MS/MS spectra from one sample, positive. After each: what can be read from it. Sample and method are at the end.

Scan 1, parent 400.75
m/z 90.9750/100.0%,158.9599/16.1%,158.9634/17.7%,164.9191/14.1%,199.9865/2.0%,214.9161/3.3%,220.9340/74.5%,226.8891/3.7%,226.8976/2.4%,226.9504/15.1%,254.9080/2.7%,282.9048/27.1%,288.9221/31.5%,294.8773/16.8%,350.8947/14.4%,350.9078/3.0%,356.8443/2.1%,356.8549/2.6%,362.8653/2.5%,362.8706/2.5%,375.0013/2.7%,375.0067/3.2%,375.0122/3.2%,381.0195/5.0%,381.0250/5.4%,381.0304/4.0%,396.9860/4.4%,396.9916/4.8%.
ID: Reads as inorganic or metal-containing ion. Confidence 0.80. Retention time: 96 s.

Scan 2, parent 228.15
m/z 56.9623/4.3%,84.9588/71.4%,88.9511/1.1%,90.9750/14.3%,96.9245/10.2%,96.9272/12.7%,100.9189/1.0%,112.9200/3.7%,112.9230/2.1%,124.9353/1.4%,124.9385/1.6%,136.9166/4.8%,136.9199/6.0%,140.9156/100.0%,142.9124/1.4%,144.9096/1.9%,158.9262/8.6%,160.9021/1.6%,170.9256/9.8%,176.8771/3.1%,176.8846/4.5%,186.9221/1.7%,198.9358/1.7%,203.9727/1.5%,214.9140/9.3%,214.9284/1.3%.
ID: Reads as inorganic or metal-containing ion. Confidence 0.80. Retention time: 95 s.

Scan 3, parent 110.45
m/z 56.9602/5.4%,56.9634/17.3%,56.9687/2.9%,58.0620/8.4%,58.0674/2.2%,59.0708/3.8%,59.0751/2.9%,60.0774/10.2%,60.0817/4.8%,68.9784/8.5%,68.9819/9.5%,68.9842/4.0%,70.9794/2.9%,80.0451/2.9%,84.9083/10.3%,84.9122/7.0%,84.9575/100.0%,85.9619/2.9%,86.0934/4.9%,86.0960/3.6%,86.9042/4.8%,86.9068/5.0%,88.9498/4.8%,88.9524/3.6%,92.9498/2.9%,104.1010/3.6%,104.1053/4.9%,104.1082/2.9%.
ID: Reads as inorganic or metal-containing ion. This scan alone may not settle the call. Confidence 0.78. Retention time: 96 s.

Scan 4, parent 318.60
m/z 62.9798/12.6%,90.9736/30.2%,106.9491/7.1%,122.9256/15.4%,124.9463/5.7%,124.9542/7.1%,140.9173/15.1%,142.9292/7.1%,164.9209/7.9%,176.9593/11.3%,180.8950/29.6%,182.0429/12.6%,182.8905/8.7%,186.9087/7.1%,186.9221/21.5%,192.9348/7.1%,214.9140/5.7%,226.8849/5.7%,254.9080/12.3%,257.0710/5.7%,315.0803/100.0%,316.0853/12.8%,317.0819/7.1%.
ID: Reads as inorganic or metal-containing ion. Confidence 0.80. Retention time: 96 s.

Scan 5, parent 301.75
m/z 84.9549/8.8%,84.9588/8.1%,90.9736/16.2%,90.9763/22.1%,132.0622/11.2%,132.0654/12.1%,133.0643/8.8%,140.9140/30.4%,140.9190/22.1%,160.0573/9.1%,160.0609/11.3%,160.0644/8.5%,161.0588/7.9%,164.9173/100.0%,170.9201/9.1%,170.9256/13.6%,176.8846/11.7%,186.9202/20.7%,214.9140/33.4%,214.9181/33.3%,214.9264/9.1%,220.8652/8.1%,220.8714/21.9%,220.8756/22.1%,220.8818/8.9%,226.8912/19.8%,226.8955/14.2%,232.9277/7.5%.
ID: Reads as inorganic or metal-containing ion. Confidence 0.65. Retention time: 95 s.

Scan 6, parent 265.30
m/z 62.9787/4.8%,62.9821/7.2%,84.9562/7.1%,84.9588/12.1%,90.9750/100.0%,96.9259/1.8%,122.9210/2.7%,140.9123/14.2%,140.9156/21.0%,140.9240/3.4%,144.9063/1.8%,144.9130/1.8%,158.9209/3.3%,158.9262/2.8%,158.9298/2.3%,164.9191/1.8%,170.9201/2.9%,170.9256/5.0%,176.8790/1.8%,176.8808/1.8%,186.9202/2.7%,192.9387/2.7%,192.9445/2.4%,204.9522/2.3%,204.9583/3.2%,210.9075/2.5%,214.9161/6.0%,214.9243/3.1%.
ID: Reads as inorganic or metal-containing ion. Confidence 0.80. Retention time: 96 s.

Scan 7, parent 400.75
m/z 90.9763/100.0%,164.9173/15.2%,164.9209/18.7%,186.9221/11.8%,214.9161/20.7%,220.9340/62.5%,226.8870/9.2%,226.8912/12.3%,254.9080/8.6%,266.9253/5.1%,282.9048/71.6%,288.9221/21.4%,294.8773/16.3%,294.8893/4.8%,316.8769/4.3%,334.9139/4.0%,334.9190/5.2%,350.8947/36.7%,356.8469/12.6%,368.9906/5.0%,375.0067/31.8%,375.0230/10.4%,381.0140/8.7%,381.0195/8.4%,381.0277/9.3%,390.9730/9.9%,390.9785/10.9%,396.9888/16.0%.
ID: Reads as inorganic or metal-containing ion. Confidence 0.80. Retention time: 95 s.

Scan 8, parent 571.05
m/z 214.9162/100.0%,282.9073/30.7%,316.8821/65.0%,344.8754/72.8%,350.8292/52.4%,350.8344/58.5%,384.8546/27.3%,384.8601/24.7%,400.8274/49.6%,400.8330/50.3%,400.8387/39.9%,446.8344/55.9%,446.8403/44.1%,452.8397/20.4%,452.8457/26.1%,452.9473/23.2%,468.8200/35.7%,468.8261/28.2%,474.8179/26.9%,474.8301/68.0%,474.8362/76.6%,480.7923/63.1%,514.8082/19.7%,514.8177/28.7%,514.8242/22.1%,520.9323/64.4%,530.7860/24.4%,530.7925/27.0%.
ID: Reads as inorganic or metal-containing ion. Confidence 0.65. Retention time: 95 s.

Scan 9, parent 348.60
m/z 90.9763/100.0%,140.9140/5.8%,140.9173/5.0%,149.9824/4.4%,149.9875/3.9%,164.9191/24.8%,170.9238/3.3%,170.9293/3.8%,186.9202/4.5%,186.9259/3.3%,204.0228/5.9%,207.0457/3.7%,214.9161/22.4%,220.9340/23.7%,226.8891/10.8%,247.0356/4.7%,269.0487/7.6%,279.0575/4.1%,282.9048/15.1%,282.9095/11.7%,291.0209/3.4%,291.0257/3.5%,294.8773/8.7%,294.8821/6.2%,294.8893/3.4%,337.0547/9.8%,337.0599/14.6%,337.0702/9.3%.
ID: Reads as inorganic or metal-containing ion. Confidence 0.80. Retention time: 95 s.

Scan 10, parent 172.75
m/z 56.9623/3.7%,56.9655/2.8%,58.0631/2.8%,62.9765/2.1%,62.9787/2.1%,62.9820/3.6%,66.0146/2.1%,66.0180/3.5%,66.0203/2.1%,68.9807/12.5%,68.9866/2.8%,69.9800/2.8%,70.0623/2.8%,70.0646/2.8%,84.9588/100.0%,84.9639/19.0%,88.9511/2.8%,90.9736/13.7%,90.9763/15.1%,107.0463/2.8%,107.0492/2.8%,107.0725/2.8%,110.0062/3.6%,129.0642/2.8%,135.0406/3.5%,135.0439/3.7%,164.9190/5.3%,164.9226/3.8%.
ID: Reads as inorganic or metal-containing ion. This scan alone may not settle the call. Confidence 0.78. Retention time: 96 s.

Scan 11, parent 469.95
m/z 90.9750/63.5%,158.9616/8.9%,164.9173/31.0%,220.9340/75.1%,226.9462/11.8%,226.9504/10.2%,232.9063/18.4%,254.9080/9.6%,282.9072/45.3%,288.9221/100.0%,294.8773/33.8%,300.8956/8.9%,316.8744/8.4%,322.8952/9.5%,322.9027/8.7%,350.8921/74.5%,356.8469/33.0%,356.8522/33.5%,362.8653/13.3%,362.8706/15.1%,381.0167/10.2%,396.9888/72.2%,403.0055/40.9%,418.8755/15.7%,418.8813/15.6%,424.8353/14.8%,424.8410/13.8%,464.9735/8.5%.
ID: Reads as inorganic or metal-containing ion. Confidence 0.80. Retention time: 96 s.

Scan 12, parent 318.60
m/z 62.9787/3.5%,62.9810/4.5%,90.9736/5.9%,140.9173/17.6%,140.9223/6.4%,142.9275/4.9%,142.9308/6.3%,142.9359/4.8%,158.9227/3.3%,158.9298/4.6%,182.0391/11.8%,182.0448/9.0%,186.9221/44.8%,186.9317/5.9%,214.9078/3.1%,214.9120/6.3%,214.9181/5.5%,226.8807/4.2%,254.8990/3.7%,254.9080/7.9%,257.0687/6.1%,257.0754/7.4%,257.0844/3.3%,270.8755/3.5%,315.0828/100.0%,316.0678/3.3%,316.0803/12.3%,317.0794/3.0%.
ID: Reads as inorganic or metal-containing ion. Confidence 0.65. Retention time: 95 s.

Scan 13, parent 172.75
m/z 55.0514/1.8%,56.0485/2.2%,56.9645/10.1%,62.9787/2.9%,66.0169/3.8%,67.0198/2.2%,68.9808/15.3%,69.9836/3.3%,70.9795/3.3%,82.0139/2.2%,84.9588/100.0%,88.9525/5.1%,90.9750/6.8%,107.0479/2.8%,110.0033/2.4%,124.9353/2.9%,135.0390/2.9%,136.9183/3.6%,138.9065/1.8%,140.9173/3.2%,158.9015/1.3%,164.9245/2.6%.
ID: Reads as inorganic or metal-containing ion. Confidence 0.80. Retention time: 96 s.

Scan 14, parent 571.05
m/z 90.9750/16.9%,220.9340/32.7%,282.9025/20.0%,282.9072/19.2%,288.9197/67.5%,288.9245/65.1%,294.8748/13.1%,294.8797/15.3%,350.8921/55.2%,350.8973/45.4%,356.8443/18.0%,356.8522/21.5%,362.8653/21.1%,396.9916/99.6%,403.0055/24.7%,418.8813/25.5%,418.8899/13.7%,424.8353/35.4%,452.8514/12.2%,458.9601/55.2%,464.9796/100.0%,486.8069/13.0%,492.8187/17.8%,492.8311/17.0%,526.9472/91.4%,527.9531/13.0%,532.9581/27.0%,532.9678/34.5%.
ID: Reads as inorganic or metal-containing ion. Confidence 0.80. Retention time: 96 s.

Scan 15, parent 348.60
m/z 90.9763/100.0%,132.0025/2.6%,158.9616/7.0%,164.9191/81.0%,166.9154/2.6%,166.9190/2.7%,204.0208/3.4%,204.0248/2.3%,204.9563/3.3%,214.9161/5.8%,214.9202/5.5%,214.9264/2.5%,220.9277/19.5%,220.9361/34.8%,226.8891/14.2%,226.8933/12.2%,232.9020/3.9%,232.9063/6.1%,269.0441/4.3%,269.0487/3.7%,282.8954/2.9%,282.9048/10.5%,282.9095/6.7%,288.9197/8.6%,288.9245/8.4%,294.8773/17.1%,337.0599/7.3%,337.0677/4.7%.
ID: Reads as inorganic or metal-containing ion. Confidence 0.80. Retention time: 96 s.

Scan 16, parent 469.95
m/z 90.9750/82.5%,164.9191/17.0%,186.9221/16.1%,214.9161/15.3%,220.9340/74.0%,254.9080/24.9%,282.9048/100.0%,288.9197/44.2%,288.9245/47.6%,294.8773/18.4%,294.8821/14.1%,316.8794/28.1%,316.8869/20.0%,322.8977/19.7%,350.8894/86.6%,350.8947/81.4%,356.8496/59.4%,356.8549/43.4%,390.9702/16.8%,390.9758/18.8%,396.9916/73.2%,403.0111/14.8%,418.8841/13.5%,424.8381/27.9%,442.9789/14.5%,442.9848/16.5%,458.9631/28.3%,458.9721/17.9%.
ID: Reads as inorganic or metal-containing ion. Confidence 0.65. Retention time: 95 s.

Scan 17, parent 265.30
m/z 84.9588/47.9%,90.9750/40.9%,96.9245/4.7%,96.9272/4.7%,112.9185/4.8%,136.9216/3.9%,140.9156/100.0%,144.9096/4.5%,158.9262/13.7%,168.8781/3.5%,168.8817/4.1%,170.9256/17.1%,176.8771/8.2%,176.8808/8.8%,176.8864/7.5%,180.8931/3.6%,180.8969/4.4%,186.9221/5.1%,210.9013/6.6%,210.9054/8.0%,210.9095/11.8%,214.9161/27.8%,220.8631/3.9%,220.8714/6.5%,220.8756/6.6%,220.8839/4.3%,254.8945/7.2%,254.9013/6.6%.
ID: Reads as inorganic or metal-containing ion. Confidence 0.80. Retention time: 95 s.

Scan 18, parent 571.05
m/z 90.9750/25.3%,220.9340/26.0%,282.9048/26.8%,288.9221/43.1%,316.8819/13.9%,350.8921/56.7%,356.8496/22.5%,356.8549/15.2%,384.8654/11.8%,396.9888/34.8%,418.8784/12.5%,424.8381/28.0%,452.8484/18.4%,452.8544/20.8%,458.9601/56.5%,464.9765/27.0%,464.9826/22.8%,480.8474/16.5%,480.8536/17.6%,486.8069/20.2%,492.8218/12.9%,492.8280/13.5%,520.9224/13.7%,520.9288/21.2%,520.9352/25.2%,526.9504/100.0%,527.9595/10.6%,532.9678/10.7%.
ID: Reads as inorganic or metal-containing ion. Confidence 0.80. Retention time: 95 s.

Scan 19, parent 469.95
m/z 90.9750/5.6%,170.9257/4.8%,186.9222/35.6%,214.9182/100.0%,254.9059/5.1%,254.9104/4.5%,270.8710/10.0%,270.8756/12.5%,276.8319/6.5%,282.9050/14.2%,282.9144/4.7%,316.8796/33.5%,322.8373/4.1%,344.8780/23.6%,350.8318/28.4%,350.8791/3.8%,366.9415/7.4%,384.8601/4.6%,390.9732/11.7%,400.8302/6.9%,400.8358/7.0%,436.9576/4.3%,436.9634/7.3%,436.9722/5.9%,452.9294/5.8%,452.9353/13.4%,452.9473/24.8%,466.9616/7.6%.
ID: Reads as inorganic or metal-containing ion. This scan alone may not settle the call. Confidence 0.78. Retention time: 95 s.

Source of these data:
Organism listed for the study: Water
Run details: method: pre-defined method, reversed-phase LC-HRMS; material: river water passive sampler extract
MassIVE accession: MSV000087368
